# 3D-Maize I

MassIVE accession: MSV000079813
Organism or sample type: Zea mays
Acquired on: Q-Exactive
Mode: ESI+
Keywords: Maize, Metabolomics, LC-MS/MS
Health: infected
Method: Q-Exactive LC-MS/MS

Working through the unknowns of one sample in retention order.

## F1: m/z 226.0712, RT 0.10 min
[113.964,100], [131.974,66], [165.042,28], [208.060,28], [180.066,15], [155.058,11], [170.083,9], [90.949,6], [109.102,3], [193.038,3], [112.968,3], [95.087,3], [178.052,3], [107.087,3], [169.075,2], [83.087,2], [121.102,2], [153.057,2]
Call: Likely formula C10H11NO5 ([M+H]+, ion C10H12NO5+). Much of the strong signal is not assigned to this ion.

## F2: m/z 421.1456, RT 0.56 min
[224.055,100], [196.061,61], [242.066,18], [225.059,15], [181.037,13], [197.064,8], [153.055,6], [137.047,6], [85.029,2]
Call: Likely COc1ccc2c(c1OC)OC(OC1OC(CO)C(O)C(O)C1O)C(=O)N2O or a close isomer (C16H21NO11, [M+NH4]+). Likely class: Organooxygen compounds. Confidence 0.72.
Annotated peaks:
153.055 = C8H9O3+
181.037 = C8H7NO4+•
196.061 = C9H10NO4+
224.055 = C10H10NO5+ (loss of C6H15NO6)
242.066 = C10H12NO6+ (loss of C6H13NO5)
Candidates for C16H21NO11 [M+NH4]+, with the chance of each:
COc1ccc2c(c1OC)OC(OC1OC(CO)C(O)C(O)C1O)C(=O)N2O (72%)
none of these (28%)

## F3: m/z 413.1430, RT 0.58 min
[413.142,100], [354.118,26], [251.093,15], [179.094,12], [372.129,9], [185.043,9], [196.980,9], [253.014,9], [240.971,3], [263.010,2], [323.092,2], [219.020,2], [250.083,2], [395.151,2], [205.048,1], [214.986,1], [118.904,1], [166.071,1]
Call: Ranked ion formulas (unconfirmed): C18H22N4NaO6+, score 0.10.

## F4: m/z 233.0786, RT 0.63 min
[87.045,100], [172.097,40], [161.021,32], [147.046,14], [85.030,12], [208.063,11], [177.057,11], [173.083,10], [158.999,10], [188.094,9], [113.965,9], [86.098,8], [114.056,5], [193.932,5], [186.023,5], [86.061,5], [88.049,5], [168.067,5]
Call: Fragments with one fitting formula: 168.067 C8H10NO3+, 87.045 C4H7O2+.

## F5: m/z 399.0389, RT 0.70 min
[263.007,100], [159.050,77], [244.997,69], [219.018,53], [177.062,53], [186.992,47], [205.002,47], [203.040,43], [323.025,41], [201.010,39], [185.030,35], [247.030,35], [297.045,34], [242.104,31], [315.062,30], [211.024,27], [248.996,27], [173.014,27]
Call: Ranked ion formulas (unconfirmed): C14H17ClN2NaO6S+, score 0.09.

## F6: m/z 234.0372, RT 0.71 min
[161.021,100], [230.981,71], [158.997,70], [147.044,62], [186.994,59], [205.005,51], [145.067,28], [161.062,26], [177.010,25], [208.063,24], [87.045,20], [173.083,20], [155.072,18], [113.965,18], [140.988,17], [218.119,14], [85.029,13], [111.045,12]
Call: Ion formula C9H9NNaO5+; adduct and structure open. Another ion of the same compound would help confirm this. Much of the strong signal is not assigned to this ion.

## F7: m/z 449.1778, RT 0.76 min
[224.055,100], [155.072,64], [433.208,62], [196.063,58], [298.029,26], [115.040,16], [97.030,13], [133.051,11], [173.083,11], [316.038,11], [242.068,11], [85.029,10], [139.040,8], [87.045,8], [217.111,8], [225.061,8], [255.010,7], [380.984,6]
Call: Likely formula C18H25NO11 ([M+NH4]+, ion C18H29N2O11+). Confidence 0.79.
Annotated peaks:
85.029 = C4H5O2+
87.045 = C4H7O2+
97.030 = C5H5O2+
115.040 = C5H7O3+
133.051 = C5H9O4+
139.040 = C7H7O3+
173.083 = C11H11NO+•
196.063 = C12H8N2O+•
224.055 = C10H10NO5+
255.010 = C5H7N2O10+ (loss of C13H22O)
298.029 = C7H10N2O11+•

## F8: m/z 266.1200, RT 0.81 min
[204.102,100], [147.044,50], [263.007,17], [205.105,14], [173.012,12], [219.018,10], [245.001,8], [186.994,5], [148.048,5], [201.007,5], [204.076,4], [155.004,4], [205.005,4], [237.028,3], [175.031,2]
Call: Ranked ion formulas (unconfirmed): C14H20NO2S+, score 0.34.

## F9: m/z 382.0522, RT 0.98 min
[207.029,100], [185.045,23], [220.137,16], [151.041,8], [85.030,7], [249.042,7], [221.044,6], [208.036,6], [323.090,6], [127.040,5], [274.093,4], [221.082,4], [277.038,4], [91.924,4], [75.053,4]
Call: No annotation.

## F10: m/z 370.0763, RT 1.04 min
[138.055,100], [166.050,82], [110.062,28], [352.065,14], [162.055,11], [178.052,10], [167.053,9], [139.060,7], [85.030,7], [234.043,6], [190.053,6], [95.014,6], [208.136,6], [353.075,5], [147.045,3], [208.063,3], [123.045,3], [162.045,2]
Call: Best ion formula, uncertain: C15H16NO10+. Another ion of the same compound would help confirm this. Confidence 0.77.
Annotated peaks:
138.055 = C7H8NO2+
162.055 = C9H8NO2+
166.050 = C8H8NO3+

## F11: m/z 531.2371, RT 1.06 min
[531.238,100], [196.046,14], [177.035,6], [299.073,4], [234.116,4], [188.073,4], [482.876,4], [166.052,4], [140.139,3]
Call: Ion formula C28H36KN4O4+; adduct and structure open. Another ion of the same compound would help confirm this.

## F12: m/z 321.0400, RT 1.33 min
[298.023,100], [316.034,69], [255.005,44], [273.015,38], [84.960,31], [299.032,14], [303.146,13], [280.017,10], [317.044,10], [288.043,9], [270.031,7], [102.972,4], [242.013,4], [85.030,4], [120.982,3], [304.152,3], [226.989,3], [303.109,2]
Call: Probably not a sample metabolite as such: calcium adduct ion, CaC12H13N2O6+. Confidence 0.56.

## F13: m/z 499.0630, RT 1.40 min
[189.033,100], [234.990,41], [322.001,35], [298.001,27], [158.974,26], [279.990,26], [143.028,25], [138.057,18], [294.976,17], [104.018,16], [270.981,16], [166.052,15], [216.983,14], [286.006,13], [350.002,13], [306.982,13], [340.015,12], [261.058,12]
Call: Reads as metal adduct ion. Confidence 0.62.

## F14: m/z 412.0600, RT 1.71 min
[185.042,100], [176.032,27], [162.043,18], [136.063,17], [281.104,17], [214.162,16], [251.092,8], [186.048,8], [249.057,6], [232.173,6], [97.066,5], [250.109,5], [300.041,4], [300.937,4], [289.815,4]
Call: Ranked ion formulas (unconfirmed): C14H19N3NaO6S2+, score 0.11.

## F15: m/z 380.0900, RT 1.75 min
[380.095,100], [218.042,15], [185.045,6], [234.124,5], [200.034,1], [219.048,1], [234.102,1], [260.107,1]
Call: Ranked ion formulas (unconfirmed): C16H18N3O6S+, score 0.16.
